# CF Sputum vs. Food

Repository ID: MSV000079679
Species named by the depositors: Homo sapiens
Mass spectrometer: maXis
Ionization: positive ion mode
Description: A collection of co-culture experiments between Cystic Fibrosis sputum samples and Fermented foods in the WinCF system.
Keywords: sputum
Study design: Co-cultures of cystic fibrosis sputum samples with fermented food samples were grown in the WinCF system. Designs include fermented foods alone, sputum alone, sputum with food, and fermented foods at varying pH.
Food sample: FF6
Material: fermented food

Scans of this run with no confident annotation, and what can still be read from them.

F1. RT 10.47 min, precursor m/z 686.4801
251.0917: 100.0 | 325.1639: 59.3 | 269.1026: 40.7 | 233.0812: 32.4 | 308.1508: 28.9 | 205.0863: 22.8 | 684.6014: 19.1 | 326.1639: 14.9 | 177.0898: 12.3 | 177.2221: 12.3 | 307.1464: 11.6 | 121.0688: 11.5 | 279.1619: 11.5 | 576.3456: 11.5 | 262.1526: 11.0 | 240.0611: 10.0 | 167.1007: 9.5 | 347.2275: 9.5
Formula: undetermined. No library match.

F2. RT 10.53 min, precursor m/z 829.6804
184.0735: 100.0 C5H15NO4P+ | 647.4994: 10.2 C36H72O7P+ | 829.6834: 9.9 C47H94N2O7P+ (precursor) | 185.0764: 9.2 | 652.6328: 8.3 | 771.4991: 6.9 | 649.5284: 6.1 C35H74N2O6P+ | 213.1339: 5.9 | 86.0959: 5.7 C5H12N+ | 438.4841: 5.6 | 170.0614: 5.5 | 146.9796: 5.4 | 266.2760: 5.4 | 281.1860: 5.4 C15H25N2O3+ | 137.1337: 5.3 C10H17+ | 283.2598: 5.3 | 262.2529: 5.3 C18H32N+ | 653.6625: 5.3 C46H85O+
Best ion formula, uncertain: C47H94N2O7P+. Confidence 0.78.

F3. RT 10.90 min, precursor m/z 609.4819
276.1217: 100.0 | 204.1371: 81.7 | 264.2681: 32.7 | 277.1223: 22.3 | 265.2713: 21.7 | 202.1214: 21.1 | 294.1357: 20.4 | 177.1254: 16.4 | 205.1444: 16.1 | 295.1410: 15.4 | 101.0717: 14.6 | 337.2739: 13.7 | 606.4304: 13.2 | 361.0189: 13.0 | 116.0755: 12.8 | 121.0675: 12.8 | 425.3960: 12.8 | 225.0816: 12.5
Low-mass fragments fit 101.0717 C4H9N2O+. Formula: undetermined. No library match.
